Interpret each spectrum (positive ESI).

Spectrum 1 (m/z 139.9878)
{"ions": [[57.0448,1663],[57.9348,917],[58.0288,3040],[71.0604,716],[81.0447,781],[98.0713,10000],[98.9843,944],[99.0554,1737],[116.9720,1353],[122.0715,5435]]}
Not annotated. The spectrum may be mixed. RT = 16 s CE 35.

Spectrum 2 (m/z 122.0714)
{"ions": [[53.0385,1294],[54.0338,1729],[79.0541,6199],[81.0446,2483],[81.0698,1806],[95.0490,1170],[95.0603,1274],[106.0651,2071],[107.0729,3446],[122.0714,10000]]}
Composition C6H8N3+; not identified further. The spectrum may be mixed. RT = 5 s CE 35.

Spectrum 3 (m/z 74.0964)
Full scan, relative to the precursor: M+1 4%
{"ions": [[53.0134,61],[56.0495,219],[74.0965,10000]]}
Ion formula probably C4H12N+. A better scan would help confirm this. RT = 3 s CE 35.

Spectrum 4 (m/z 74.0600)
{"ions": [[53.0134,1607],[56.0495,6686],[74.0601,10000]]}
Ion C3H8NO+, likely [M+H]+ of C3H7NO; structure open. The spectrum may be mixed. RT = 37 s CE 35.
Chance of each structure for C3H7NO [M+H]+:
  27% N-Methylacetamide, CNC(C)=O
  11% Dimethylformamide, CN(C)C=O
  5% Propanamide, CCC(N)=O
  4% Oxazolidine, C1COCN1
  3% Acetone oxime, CC(C)=NO
  50% none of these
Peaks:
  74.0601: C3H8NO+ precursor
  56.0495: C3H6N+ loss of H2O

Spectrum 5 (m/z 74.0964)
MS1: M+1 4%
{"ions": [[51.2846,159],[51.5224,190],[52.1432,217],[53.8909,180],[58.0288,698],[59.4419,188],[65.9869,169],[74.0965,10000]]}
Composition C4H12N+; not identified further. A better scan would help confirm this. RT = 16 s CE 35.

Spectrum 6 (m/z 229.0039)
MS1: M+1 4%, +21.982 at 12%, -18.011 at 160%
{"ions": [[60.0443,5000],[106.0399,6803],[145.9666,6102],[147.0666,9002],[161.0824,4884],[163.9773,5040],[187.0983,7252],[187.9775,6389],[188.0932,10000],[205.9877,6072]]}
Reads as inorganic or metal-containing ion. A better scan would help confirm this. RT = 21 s CE 35.

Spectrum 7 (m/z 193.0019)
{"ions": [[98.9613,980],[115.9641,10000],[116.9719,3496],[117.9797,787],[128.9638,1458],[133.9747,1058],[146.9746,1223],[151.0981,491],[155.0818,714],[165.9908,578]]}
Reads as inorganic or metal-containing ion. RT = 34 s CE 35.

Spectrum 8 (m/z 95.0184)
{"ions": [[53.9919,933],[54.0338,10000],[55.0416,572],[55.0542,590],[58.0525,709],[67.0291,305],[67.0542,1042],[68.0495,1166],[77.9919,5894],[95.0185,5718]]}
Ion formula probably C2H6ClN2+. The selected precursor is its M+2 isotope peak. The spectrum may be mixed. RT = 6 s CE 35.

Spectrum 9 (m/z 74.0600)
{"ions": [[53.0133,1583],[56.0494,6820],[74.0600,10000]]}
Ion C3H8NO+, likely [M+H]+ of C3H7NO; structure open. The spectrum may be mixed. RT = 25 s CE 35.
Chance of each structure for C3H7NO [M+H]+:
  27% N-Methylacetamide, CNC(C)=O
  11% Dimethylformamide, CN(C)C=O
  5% Propanamide, CCC(N)=O
  4% Oxazolidine, C1COCN1
  3% Acetone oxime, CC(C)=NO
  50% none of these
Peaks:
  74.0600: C3H8NO+ precursor
  56.0494: C3H6N+ loss of H2O

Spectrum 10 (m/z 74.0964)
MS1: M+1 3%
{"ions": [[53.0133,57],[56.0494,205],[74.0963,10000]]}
Ion formula probably C4H12N+. A better scan would help confirm this. RT = 8 s CE 35.

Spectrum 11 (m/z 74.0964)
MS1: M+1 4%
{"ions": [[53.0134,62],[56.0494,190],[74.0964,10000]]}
Ion formula probably C4H12N+. A better scan would help confirm this. RT = 25 s CE 35.

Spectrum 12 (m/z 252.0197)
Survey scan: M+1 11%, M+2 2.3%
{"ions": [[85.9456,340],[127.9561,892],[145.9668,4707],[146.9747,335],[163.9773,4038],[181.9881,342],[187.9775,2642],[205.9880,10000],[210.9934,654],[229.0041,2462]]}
Reads as inorganic or metal-containing ion. RT = 3 s CE 35.

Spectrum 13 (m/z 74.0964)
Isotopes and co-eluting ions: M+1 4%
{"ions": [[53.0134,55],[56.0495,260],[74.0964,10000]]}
Ion formula probably C4H12N+. A better scan would help confirm this. RT = 12 s CE 35.

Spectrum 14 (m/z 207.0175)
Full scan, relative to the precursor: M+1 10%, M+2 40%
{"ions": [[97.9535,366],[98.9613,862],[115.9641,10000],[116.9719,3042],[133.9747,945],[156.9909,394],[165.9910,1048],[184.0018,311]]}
Reads as inorganic or metal-containing ion. RT = 12 s CE 35.

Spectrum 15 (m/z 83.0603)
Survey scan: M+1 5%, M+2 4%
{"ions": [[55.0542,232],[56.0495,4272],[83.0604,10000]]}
Ion C4H7N2+, likely [M+H]+ of C4H6N2; structure open. RT = 4 s CE 35.
Chance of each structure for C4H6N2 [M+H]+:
  24% Fomepizole, Cc1cn[nH]c1
  8% 1-Methylimidazole, Cn1ccnc1
  5% 4-methylimidazole, Cc1cnc[nH]1
  63% none of these
Peaks:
  83.0604: C4H7N2+ precursor
  56.0495: C3H6N+ loss of HCN

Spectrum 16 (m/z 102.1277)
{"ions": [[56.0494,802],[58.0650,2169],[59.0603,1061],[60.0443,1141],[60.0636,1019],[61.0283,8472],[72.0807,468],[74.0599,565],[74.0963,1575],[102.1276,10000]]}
Composition C6H16N+; not identified further. The spectrum may be mixed. RT = 7 s CE 35.

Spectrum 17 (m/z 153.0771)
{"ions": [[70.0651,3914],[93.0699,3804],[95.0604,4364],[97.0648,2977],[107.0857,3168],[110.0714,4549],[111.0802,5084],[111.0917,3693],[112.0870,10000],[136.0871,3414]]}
Ion formula probably C6H9N4O+. A better scan would help confirm this. The spectrum may be mixed. RT = 2 s CE 35.

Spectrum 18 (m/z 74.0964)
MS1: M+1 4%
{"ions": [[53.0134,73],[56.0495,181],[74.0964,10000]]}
Ion formula probably C4H12N+. A better scan would help confirm this. RT = 35 s CE 35.

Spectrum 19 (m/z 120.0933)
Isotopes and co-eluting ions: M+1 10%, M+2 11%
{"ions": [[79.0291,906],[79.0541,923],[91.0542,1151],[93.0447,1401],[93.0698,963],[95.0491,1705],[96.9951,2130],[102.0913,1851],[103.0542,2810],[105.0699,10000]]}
Fragments with one fitting formula: 105.0699 C8H9+, 93.0698 C7H9+, 91.0542 C7H7+, 79.0541 C6H7+. RT = 2 s CE 35.

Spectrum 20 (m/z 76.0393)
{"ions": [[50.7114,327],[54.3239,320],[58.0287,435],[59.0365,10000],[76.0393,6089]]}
Ion C2H6NO2+, likely [M+H]+ of C2H5NO2; structure open. RT = 36 s CE 35.
Chance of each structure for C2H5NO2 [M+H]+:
  11% N,N-dihydroxyethenamine, C=CN(O)O
  4% hydroxy ethanimidate, CC(=N)OO
  4% Glycine, NCC(=O)O
  4% Acetohydroxamic acid, CC(=O)NO
  77% none of these
Peaks:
  76.0393: C2H6NO2+ precursor
  58.0287: C2H4NO+ loss of H2O

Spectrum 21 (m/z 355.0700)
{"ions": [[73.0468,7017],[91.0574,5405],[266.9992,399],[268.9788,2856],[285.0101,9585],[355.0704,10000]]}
Reads as siloxane background ion. RT = 1 s CE 35.

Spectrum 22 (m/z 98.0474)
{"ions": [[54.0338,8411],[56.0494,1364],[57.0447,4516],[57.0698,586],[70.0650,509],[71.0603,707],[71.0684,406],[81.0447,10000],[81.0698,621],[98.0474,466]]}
Fragments with one fitting formula: 81.0447 C4H5N2+, 57.0447 C2H5N2+, 56.0494 C3H6N+, 54.0338 C3H4N+. The spectrum may be mixed. RT = 2 s CE 35.

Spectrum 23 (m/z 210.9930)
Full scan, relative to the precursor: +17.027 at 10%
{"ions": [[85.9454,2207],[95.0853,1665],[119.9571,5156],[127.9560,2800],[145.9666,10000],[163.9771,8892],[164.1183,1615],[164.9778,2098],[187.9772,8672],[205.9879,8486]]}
Likely iron adduct ion: FeC7H9NO3+. RT = 4 s CE 35.

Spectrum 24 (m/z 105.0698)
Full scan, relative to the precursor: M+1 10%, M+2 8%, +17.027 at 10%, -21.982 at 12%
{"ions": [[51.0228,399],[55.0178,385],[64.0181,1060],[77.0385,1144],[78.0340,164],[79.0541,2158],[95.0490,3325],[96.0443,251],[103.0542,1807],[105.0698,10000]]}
Composition C8H9+; not identified further. A better scan would help confirm this. RT = 2 s CE 35.

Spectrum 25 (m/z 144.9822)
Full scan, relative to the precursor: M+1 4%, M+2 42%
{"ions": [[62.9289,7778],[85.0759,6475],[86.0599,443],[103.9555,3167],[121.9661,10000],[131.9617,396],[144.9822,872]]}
Reads as inorganic or metal-containing ion. A better scan would help confirm this. RT = 6 s CE 35.

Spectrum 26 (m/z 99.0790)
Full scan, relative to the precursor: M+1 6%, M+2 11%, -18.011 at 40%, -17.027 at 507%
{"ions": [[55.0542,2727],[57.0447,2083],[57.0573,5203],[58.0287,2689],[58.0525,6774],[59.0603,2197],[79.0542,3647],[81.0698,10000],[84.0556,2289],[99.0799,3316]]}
Fragments with one fitting formula: 84.0556 C3H6N3+, 81.0698 C6H9+, 59.0603 C2H7N2+, 57.0447 C2H5N2+, 55.0542 C4H7+. RT = 1 s CE 35.

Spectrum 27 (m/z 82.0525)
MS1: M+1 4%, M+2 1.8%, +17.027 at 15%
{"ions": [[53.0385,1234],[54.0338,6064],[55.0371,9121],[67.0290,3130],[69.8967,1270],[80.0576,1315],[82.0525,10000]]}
Fragments with one fitting formula: 67.0290 C3H3N2+, 54.0338 C3H4N+, 53.0385 C4H5+. RT = 1 s CE 35.

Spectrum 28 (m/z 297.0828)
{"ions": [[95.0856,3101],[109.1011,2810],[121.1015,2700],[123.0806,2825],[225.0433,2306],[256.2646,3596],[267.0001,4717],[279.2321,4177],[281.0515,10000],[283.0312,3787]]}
Reads as metal adduct ion. A better scan would help confirm this. RT = 2 s CE 35.

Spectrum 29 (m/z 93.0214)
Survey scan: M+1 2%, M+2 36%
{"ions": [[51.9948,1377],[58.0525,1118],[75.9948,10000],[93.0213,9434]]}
Tentatively N'-chloroethanimidamide, CC(N)=NCl (C2H5ClN2, [M+H]+). Class: Organonitrogen compounds. RT = 4 s CE 35.
Chance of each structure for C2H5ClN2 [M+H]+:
  52% N'-chloroethanimidamide, CC(N)=NCl
  16% 2-chloroethanimidamide, N=C(N)CCl
  32% none of these
Peaks:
  93.0213: C2H6ClN2+ precursor
  75.9948: C2H3ClN+ loss of NH3

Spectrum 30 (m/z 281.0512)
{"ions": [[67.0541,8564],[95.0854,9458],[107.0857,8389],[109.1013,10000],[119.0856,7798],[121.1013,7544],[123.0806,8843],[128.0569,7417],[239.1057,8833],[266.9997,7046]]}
Reads as inorganic or metal-containing ion. A better scan would help confirm this. The spectrum may be mixed. RT = 2 s CE 35.

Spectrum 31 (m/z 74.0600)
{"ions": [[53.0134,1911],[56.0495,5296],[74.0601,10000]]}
Ion C3H8NO+, likely [M+H]+ of C3H7NO; structure open. The spectrum may be mixed. RT = 12 s CE 35.
Chance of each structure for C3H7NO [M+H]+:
  27% N-Methylacetamide, CNC(C)=O
  11% Dimethylformamide, CN(C)C=O
  5% Propanamide, CCC(N)=O
  4% Oxazolidine, C1COCN1
  3% Acetone oxime, CC(C)=NO
  50% none of these
Peaks:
  74.0601: C3H8NO+ precursor
  56.0495: C3H6N+ loss of H2O

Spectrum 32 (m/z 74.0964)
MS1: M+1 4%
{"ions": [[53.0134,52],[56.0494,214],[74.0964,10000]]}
Ion formula probably C4H12N+. A better scan would help confirm this. RT = 30 s CE 35.

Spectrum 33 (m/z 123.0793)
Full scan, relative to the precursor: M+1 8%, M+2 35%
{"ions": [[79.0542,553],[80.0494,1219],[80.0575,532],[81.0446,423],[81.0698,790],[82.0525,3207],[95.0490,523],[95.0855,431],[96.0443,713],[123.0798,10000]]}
Mass differences fit CO to 95.0855, C2H4 to 95.0490, C2H2O to 81.0698. Fragments with one fitting formula: 95.0855 C7H11+, 95.0490 C6H7O+, 81.0698 C6H9+, 81.0446 C4H5N2+, 80.0494 C5H6N+, 79.0542 C6H7+. RT = 6 s CE 35.

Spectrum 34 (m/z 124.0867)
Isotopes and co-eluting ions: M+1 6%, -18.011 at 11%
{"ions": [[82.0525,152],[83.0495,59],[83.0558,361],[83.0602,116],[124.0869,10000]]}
Ion formula probably C6H10N3+. RT = 0 s CE 35.

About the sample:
Sample origin: Homo sapiens
Acquired on: Thermo Orbitrap Fusion Lumos Tribrid
Material: pre-infusion CD19 CAR-T cells
Method: HILIC positive mode
Clinical group: leukemia
Sample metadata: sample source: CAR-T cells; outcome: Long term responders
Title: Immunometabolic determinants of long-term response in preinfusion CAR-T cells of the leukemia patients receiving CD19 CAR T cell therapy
